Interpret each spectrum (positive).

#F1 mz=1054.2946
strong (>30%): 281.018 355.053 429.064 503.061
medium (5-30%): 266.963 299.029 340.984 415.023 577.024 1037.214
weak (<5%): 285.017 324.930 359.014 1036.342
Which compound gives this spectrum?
Likely siloxane background ion. This scan alone may not settle the call. (p = 0.93). RT = 25.1 min

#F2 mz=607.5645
strong (>30%): 95.085 [C7H11+] 109.101 [C8H13+] 607.565 [C39H75O4+ (precursor)]
medium (5-30%): 97.101 [C7H13+] 111.116 [C8H15+] 123.117 [C9H15+] 137.132 [C10H17+] 249.258 [C18H33+] 267.268 [C18H35O+] 439.203 495.265
weak (<5%): 125.132 [C9H17+] 151.148 [C11H19+] 551.332
Annotation?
Ion C39H75O4+, likely [M+H-H2O]+ of C39H76O5; structure open. (p = 0.76). RT = 25.2 min

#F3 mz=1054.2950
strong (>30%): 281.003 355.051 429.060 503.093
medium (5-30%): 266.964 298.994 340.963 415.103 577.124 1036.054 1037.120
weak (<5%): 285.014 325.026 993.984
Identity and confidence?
Likely siloxane background ion. This scan alone may not settle the call. (p = 0.93). RT = 25.2 min

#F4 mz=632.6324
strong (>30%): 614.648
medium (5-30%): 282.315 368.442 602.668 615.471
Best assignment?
Ion formula probably C42H82NO2+. This scan alone may not settle the call. Much of the strong signal is not assigned to this ion. RT = 25.3 min

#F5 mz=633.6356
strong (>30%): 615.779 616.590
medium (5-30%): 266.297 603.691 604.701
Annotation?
The ion is C42H82NO2+. What was isolated is the M+1 isotope of that ion. RT = 25.3 min

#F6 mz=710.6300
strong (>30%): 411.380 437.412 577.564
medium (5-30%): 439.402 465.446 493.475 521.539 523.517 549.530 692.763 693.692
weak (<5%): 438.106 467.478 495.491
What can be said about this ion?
The ion is C43H84NO6+. This scan alone may not settle the call. RT = 25.4 min

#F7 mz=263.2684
strong (>30%): 132.138 [C7H18NO+]
weak (<5%): 104.992 109.101 146.154 245.153
What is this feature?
Ion formula probably C14H35N2O2+. (p = 0.74). RT = 25.4 min

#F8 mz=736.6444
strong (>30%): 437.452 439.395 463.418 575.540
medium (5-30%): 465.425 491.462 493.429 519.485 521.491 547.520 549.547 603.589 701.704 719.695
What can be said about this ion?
Ion formula probably C45H86NO6+. This scan alone may not settle the call. RT = 25.4 min

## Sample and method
Mass spectrometer: LTQ Velos ETD
Method: LC-MS/MS lipidomics positive mode
Run type: pooled QC
Title: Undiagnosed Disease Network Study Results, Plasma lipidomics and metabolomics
